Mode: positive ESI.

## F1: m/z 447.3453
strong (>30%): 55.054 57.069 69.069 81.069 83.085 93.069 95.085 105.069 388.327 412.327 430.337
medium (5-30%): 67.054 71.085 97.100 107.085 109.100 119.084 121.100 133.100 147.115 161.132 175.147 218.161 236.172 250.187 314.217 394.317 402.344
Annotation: Ion formula probably C28H47O4+. Estimated probability 0.57. Retention time: 13.8 min.
Fragment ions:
m/z 175.147 C13H19+
m/z 161.132 C12H17+
m/z 147.115 C11H15+
m/z 133.100 C10H13+
m/z 121.100 C9H13+
m/z 119.084 C9H11+
m/z 109.100 C8H13+
m/z 107.085 C8H11+
m/z 105.069 C8H9+
m/z 97.100 C7H13+
m/z 95.085 C7H11+
m/z 93.069 C7H9+
m/z 83.085 C6H11+
m/z 81.069 C6H9+
m/z 71.085 C5H11+
m/z 69.069 C5H9+
m/z 67.054 C5H7+
m/z 57.069 C4H9+
m/z 55.054 C4H7+

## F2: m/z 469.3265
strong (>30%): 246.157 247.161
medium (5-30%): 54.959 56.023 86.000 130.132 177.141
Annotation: Ion formula C28H46NaO4+; adduct and structure open. This ion alone may not settle the call. Much of the strong signal is not assigned to this ion. Retention time: 13.8 min.

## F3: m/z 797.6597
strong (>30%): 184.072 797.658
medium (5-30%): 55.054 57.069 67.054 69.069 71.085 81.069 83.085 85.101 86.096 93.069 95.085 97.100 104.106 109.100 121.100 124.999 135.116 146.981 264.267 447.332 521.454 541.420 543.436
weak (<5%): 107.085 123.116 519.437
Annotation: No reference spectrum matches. No confident formula. By mass alone: 135.116 C10H15+, 121.100 C9H13+, 109.100 C8H13+, 104.106 C5H14NO+, 97.100 C7H13+, 95.085 C7H11+, 93.069 C7H9+, 86.096 C5H12N+, 85.101 C6H13+, 83.085 C6H11+, 81.069 C6H9+, 71.085 C5H11+, 69.069 C5H9+, 67.054 C5H7+, 57.069 C4H9+, 55.054 C4H7+. Retention time: 13.8 min.

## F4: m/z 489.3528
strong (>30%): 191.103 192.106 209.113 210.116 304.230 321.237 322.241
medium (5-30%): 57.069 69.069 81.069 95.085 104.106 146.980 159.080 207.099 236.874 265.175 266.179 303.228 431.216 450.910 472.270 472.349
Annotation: Ion formula probably C28H50NaO5+. This ion alone may not settle the call. Estimated probability 0.79. Retention time: 13.8 min.
Fragment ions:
m/z 472.349 C28H49NaO4+•
m/z 321.237 C18H34NaO3+
m/z 303.228 C18H32NaO2+
m/z 265.175 C14H26NaO3+
m/z 209.113 C10H18NaO3+
m/z 207.099 C10H16NaO3+
m/z 191.103 C10H16NaO2+
m/z 95.085 C7H11+
m/z 81.069 C6H9+
m/z 69.069 C5H9+
m/z 57.069 C4H9+

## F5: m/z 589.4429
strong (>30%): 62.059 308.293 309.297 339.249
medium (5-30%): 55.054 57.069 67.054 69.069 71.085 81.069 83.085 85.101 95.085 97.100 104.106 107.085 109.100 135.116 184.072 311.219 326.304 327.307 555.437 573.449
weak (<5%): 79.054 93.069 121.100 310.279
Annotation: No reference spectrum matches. No confident formula. By mass alone: 135.116 C10H15+, 109.100 C8H13+, 107.085 C8H11+, 104.106 C5H14NO+, 97.100 C7H13+, 95.085 C7H11+, 85.101 C6H13+, 83.085 C6H11+, 81.069 C6H9+, 71.085 C5H11+, 69.069 C5H9+, 67.054 C5H7+, 62.059 C2H8NO+, 57.069 C4H9+, 55.054 C4H7+. Retention time: 13.9 min.

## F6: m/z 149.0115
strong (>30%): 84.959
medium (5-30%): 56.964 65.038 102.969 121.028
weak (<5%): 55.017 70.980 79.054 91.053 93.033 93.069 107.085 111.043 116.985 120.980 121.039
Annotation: Reads as calcium adduct ion (CaC3H9O4+). This scan alone may not settle the call. Estimated probability 0.94. Retention time: 13.9 min.

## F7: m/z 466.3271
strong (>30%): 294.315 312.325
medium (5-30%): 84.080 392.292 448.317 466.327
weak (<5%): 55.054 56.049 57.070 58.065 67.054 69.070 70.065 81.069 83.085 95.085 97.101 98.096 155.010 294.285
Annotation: Ion formula C23H49NO6P+; adduct and structure open. Retention time: 13.9 min.

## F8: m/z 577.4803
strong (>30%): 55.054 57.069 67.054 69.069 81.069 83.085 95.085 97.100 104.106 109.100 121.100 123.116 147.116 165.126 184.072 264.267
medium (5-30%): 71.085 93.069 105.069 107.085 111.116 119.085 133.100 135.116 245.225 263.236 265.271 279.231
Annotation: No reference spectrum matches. Tentative formulas, best first: C37H61N4O+, score 0.32. By mass alone: 165.126 C11H17O+, 147.116 C11H15+, 135.116 C10H15+, 133.100 C10H13+, 123.116 C9H15+, 121.100 C9H13+, 119.085 C9H11+, 111.116 C8H15+, 109.100 C8H13+, 107.085 C8H11+, 105.069 C8H9+, 104.106 C5H14NO+, 97.100 C7H13+, 95.085 C7H11+, 93.069 C7H9+, 83.085 C6H11+, 81.069 C6H9+, 71.085 C5H11+, 69.069 C5H9+, 67.054 C5H7+, 57.069 C4H9+, 55.054 C4H7+. Retention time: 13.9 min.

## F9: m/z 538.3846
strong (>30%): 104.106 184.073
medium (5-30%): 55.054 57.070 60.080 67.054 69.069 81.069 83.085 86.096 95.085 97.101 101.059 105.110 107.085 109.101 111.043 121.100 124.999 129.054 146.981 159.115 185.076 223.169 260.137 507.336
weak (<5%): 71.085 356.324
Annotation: A weak lead: LPC 19:0, C27H56NO7P, [M+H]+. Estimated probability 0.51. Retention time: 13.9 min.
Fragment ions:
m/z 223.169 C14H23O2+
m/z 184.073 C5H15NO4P+
m/z 159.115 C12H15+
m/z 129.054 C6H9O3+
m/z 124.999 C2H6O4P+
m/z 121.100 C9H13+
m/z 111.043 C6H7O2+
m/z 109.101 C8H13+
m/z 107.085 C8H11+
m/z 104.106 C5H14NO+
m/z 101.059 C5H9O2+
m/z 97.101 C7H13+
m/z 95.085 C7H11+
m/z 86.096 C5H12N+
m/z 83.085 C6H11+
m/z 81.069 C6H9+
m/z 71.085 C5H11+
m/z 69.069 C5H9+
m/z 67.054 C5H7+
m/z 60.080 C3H10N+
m/z 57.070 C4H9+
m/z 55.054 C4H7+

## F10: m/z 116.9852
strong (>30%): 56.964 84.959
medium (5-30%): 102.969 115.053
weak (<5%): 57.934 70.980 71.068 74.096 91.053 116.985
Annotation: Likely inorganic or metal-containing ion. Estimated probability 0.80. Retention time: 13.9 min.

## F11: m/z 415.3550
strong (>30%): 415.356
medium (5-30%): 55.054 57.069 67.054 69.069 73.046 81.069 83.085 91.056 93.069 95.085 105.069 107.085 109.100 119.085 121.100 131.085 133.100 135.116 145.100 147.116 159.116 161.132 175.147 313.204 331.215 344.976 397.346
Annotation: Ion formula probably C28H47O2+. Estimated probability 0.79. Retention time: 13.9 min.
Fragment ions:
m/z 415.356 C28H47O2+ (precursor)
m/z 175.147 C13H19+
m/z 161.132 C12H17+
m/z 159.116 C12H15+
m/z 147.116 C11H15+
m/z 145.100 C11H13+
m/z 135.116 C10H15+
m/z 133.100 C10H13+
m/z 131.085 C10H11+
m/z 121.100 C9H13+
m/z 119.085 C9H11+
m/z 109.100 C8H13+
m/z 107.085 C8H11+
m/z 105.069 C8H9+
m/z 95.085 C7H11+
m/z 93.069 C7H9+
m/z 83.085 C6H11+
m/z 81.069 C6H9+
m/z 69.069 C5H9+
m/z 67.054 C5H7+
m/z 57.069 C4H9+
m/z 55.054 C4H7+

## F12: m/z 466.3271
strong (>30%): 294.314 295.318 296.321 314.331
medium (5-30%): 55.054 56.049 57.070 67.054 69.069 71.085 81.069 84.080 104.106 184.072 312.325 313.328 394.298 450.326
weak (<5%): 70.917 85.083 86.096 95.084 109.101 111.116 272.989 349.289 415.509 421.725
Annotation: Ion formula probably C23H49NO6P+. Retention time: 13.9 min.

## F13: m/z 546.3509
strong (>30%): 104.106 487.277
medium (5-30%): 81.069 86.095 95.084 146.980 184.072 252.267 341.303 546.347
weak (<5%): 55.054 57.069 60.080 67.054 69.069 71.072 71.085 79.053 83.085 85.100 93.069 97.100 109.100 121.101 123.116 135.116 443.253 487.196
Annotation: C26H54NNaO7P+; most likely C26H54NO7P as [M+Na]+. No structure assigned. Estimated probability 0.96. Retention time: 13.9 min.
Fragment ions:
m/z 546.347 C26H54NNaO7P+ (precursor)
m/z 487.277 C23H45NaO7P+ (C3H9N lost)
m/z 341.303 C21H41O3+
m/z 252.267 C17H34N+
m/z 146.980 C2H5NaO4P+
m/z 104.106 C5H14NO+
m/z 95.084 C7H11+
m/z 86.095 C5H12N+
m/z 81.069 C6H9+
m/z 67.054 C5H7+

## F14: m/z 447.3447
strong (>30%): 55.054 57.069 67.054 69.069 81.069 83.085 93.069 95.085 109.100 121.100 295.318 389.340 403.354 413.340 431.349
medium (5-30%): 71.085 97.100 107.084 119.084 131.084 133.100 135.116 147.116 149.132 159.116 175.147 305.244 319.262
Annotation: Ion formula probably C28H47O4+. This scan alone may not settle the call. Estimated probability 0.89. Retention time: 13.9 min.
Fragment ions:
m/z 403.354 C27H47O2+ (CO2 lost)
m/z 319.262 C21H35O2+
m/z 175.147 C13H19+
m/z 159.116 C12H15+
m/z 149.132 C11H17+
m/z 147.116 C11H15+
m/z 135.116 C10H15+
m/z 133.100 C10H13+
m/z 131.084 C10H11+
m/z 121.100 C9H13+
m/z 119.084 C9H11+
m/z 109.100 C8H13+
m/z 107.084 C8H11+
m/z 97.100 C7H13+
m/z 95.085 C7H11+
m/z 93.069 C7H9+
m/z 83.085 C6H11+
m/z 81.069 C6H9+
m/z 71.085 C5H11+
m/z 69.069 C5H9+
m/z 67.054 C5H7+
m/z 57.069 C4H9+
m/z 55.054 C4H7+

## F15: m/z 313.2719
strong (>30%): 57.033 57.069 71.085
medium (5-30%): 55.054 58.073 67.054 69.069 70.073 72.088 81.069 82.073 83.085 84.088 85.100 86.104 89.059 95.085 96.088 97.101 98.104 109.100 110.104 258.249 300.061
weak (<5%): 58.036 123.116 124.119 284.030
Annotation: A weak lead: MG 16:0, C19H38O4, [M+H-H2O]+. Estimated probability 0.50. Retention time: 13.9 min.
Fragment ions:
m/z 123.116 C9H15+
m/z 109.100 C8H13+
m/z 97.101 C7H13+
m/z 95.085 C7H11+
m/z 85.100 C6H13+
m/z 83.085 C6H11+
m/z 81.069 C6H9+
m/z 71.085 C5H11+
m/z 69.069 C5H9+
m/z 67.054 C5H7+
m/z 57.069 C4H9+
m/z 57.033 C3H5O+
m/z 55.054 C4H7+

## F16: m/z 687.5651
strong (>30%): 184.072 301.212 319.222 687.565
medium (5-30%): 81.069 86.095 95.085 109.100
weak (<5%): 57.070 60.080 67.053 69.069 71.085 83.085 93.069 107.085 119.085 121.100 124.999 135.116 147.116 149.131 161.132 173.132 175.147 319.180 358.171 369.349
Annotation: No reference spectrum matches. No confident formula. By mass alone: 109.100 C8H13+, 95.085 C7H11+, 86.095 C5H12N+, 81.069 C6H9+. Retention time: 13.9 min.

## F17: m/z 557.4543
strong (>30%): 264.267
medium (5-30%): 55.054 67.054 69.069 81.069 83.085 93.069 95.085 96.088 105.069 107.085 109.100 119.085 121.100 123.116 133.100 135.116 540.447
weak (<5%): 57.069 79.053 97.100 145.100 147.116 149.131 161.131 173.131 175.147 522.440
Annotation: Ion formula probably C36H61O4+. This ion alone may not settle the call. Much of the strong signal is not assigned to this ion. Retention time: 13.9 min.

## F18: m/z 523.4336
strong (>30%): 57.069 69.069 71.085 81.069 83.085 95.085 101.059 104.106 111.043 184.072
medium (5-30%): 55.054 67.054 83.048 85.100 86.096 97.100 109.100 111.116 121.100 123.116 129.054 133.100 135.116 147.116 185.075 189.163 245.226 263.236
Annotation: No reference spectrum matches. No confident formula. By mass alone: 147.116 C11H15+, 135.116 C10H15+, 133.100 C10H13+, 129.054 C6H9O3+, 123.116 C9H15+, 121.100 C9H13+, 111.116 C8H15+, 111.043 C6H7O2+, 109.100 C8H13+, 104.106 C5H14NO+, 101.059 C5H9O2+, 97.100 C7H13+, 95.085 C7H11+, 86.096 C5H12N+, 85.100 C6H13+, 83.085 C6H11+, 83.048 C5H7O+, 81.069 C6H9+, 71.085 C5H11+, 69.069 C5H9+, 67.054 C5H7+, 57.069 C4H9+, 55.054 C4H7+. Retention time: 13.9 min.

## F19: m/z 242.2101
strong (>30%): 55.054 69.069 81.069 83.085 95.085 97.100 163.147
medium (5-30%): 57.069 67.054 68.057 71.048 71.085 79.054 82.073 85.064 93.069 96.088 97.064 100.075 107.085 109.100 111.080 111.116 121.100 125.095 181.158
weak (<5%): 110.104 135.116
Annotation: Ion formula probably C14H28NO2+. Estimated probability 0.70. Retention time: 14.0 min.
Fragment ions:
m/z 181.158 C12H21O+ (C2H7NO lost)
m/z 163.147 C12H19+ (C2H9NO2 lost)
m/z 125.095 C8H13O+
m/z 121.100 C9H13+
m/z 111.116 C8H15+
m/z 111.080 C7H11O+
m/z 109.100 C8H13+
m/z 107.085 C8H11+
m/z 100.075 C5H10NO+
m/z 97.100 C7H13+
m/z 97.064 C6H9O+
m/z 95.085 C7H11+
m/z 93.069 C7H9+
m/z 85.064 C5H9O+
m/z 83.085 C6H11+
m/z 81.069 C6H9+
m/z 79.054 C6H7+
m/z 71.085 C5H11+
m/z 71.048 C4H7O+
m/z 69.069 C5H9+
m/z 67.054 C5H7+
m/z 57.069 C4H9+
m/z 55.054 C4H7+

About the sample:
Source: Homo sapiens
Instrument: Orbitrap Fusion Lumos
Preparation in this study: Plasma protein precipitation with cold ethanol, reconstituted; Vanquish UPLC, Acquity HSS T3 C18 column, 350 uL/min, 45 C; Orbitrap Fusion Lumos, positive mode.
Method: C18 HSS T3, positive mode
Extract: cold ethanol protein precipitation
Group: suite 1 material B
Material: plasma (NIST RM 8231 suite)
Study: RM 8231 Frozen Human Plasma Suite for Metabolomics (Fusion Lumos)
